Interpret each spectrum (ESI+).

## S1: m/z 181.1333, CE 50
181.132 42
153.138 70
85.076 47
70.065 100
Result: Likely formula C10H16N2O ([M+H]+, ion C10H17N2O+). tR 12.8 min.
Ranked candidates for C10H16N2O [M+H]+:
Smipine, O=CN1CCCCC1C1=NCCC1 (0.26)
2-(3,4-dihydro-2H-pyrrol-4-yl)piperidine-1-carbaldehyde, O=CN1CCCCC1C1C=NCC1 (0.05)
not listed (0.69)
Peak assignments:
70.065 C4H8N+
85.076 C4H9N2+ (loss of C6H8O)
153.138 C9H17N2+ (loss of CO)
181.132 C10H17N2O+ (precursor)

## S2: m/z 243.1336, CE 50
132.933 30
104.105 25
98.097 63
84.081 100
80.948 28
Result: Tentative composition C11H19N2O4+. Likely class: Carboxylic acids and derivatives. The spectrum may be mixed. tR 12.8 min.
Peak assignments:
84.081 C5H10N+
98.097 C6H12N+

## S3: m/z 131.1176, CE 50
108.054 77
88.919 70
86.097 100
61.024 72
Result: Likely formula C6H14N2O ([M+H]+, ion C6H15N2O+). Much of the strong signal is not assigned to this ion. tR 12.8 min.

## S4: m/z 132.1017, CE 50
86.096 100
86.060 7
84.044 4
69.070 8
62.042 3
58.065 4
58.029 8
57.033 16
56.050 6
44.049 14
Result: [M+H]+ of C6H13NO2; probably Leucine, CC(C)CC(N)C(=O)O or a near isomer. Likely class: Carboxylic acids and derivatives. tR 12.8 min.
Ranked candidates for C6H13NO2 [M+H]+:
Leucine, CC(C)CC(N)C(=O)O (0.84)
not listed (0.16)
Peak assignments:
44.049 C2H6N+ (loss of C4H8O2)
56.050 C3H6N+ (loss of C3H8O2)
57.033 C3H5O+ (loss of C3H9NO)
58.029 C2H4NO+ (loss of C4H10O)
58.065 C3H8N+ (loss of C3H6O2)
69.070 C5H9+ (loss of CH5NO2)
84.044 C4H6NO+ (loss of C2H8O)
86.060 C4H8NO+ (loss of C2H6O)
86.096 C5H12N+ (loss of CH2O2)

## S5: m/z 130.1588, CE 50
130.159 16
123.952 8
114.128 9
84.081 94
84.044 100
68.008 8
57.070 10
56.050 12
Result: Tentative composition C8H20N+. The call may need more than this one scan. Much of the strong signal is not assigned to this ion. The spectrum may be mixed. tR 12.8 min.

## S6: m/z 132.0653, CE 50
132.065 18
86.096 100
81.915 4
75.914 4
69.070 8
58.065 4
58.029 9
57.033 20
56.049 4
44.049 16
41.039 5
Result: The ion is C5H10NO3+. Much of the strong signal is not assigned to this ion. The spectrum may be mixed. tR 12.8 min.

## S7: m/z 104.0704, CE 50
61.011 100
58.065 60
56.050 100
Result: Likely formula C4H9NO2 ([M+H]+, ion C4H10NO2+). tR 12.8 min.
Ranked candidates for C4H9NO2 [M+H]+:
(3-aminooxetan-3-yl)methanol, NC1(CO)COC1 (0.11)
not listed (0.89)
Peak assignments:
56.050 C3H6N+ (loss of CH4O2)
58.065 C3H8N+ (loss of CH2O2)

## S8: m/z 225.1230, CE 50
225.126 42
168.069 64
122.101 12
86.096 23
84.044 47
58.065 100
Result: The ion is C11H17N2O3+. A better scan would help confirm this. The spectrum may be mixed. tR 12.8 min.
Peak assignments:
58.065 C3H8N+
84.044 C4H6NO+
86.096 C5H12N+

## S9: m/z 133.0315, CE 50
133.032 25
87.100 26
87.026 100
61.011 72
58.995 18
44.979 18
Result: Likely formula C5H8O2S ([M+H]+, ion C5H9O2S+). The spectrum may be mixed. tR 12.8 min.
Ranked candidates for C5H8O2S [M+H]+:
3-methylsulfanyloxolan-2-one, CSC1CCOC1=O (0.19)
not listed (0.81)
Peak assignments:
44.979 CHS+ (loss of C4H8O2)
58.995 C2H3S+ (loss of C3H6O2)
61.011 C2H5S+ (loss of C3H4O2)
87.026 C4H7S+ (loss of CH2O2)
133.032 C5H9O2S+ (precursor)

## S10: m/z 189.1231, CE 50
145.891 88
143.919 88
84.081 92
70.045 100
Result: Tentative composition C8H17N2O3+. Much of the strong signal is not assigned to this ion. tR 12.8 min.

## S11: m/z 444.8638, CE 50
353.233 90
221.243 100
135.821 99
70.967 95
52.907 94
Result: Reads as inorganic or metal-containing ion. tR 12.8 min.

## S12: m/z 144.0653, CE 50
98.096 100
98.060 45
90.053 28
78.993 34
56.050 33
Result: Tentative composition C6H10NO3+. Much of the strong signal is not assigned to this ion. tR 12.8 min.

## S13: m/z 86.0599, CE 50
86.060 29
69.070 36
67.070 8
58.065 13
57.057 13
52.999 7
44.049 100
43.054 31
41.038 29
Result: Likely formula C4H7NO ([M+H]+, ion C4H8NO+). The spectrum may be mixed. tR 12.8 min.
Ranked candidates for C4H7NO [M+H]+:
pyrrolidin-3-one, O=C1CCNC1 (0.10)
2-methylazetidin-3-one, CC1NCC1=O (0.03)
not listed (0.87)
Peak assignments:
41.038 C3H5+ (loss of CH3NO)
43.054 C3H7+ (loss of HNCO)
44.049 C2H6N+ (loss of C2H2O)
58.065 C3H8N+ (loss of CO)
86.060 C4H8NO+ (precursor)

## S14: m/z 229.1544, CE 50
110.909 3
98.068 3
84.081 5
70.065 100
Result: Likely formula C11H20N2O3 ([M+H]+, ion C11H21N2O3+). Likely class: Carboxylic acids and derivatives. tR 12.9 min.
Peak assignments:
70.065 C4H8N+
84.081 C5H10N+

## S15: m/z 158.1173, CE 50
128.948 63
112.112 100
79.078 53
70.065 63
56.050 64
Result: Likely formula C8H15NO2 ([M+H]+, ion C8H16NO2+). Likely class: Carboxylic acids and derivatives. tR 12.9 min.
Peak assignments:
56.050 C3H6N+
70.065 C4H8N+ (loss of C4H8O2)
112.112 C7H14N+ (loss of CH2O2)

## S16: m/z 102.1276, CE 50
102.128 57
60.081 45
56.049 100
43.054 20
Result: Likely formula C6H15N ([M+H]+, ion C6H16N+). tR 12.9 min.

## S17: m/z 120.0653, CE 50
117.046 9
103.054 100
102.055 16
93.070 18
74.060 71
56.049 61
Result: The ion is C4H10NO3+. Likely class: Carboxylic acids and derivatives. tR 12.9 min.
Peak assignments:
56.049 C3H6N+ (loss of CH2O2 + H2O)
74.060 C3H8NO+ (loss of CH2O2)
102.055 C4H8NO2+ (loss of H2O)

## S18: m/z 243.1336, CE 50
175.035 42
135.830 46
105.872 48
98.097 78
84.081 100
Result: Tentative composition C11H19N2O4+. tR 12.9 min.
Peak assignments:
84.081 C5H10N+
98.097 C6H12N+

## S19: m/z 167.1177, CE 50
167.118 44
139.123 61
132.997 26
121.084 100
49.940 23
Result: The ion is C9H15N2O+. May be an in-source fragment. Much of the strong signal is not assigned to this ion. The spectrum may be mixed. tR 12.9 min.

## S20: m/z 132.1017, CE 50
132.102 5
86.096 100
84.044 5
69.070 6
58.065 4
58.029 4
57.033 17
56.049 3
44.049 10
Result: [M+H]+ of C6H13NO2; probably Leucine, CC(C)CC(N)C(=O)O or a near isomer. Likely class: Carboxylic acids and derivatives. tR 12.9 min.
Ranked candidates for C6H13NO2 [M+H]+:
Leucine, CC(C)CC(N)C(=O)O (0.83)
not listed (0.17)
Peak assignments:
44.049 C2H6N+ (loss of C4H8O2)
57.033 C3H5O+ (loss of C3H9NO)
58.029 C2H4NO+ (loss of C4H10O)
58.065 C3H8N+ (loss of C3H6O2)
69.070 C5H9+ (loss of CH5NO2)
84.044 C4H6NO+ (loss of C2H8O)
86.096 C5H12N+ (loss of CH2O2)
132.102 C6H14NO2+ (precursor)

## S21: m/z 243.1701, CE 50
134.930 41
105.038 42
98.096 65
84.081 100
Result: Tentative composition C12H23N2O3+. The spectrum may be mixed. tR 12.9 min.
Peak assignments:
84.081 C5H10N+
98.096 C6H12N+

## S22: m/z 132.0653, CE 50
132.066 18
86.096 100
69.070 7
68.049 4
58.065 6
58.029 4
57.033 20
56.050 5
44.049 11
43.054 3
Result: The ion is C5H10NO3+. Much of the strong signal is not assigned to this ion. The spectrum may be mixed. tR 12.9 min.

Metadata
Acquired on: Thermo Orbitrap Exploris 240
Run type: blank
This injection: material: Bacterial cells
Project: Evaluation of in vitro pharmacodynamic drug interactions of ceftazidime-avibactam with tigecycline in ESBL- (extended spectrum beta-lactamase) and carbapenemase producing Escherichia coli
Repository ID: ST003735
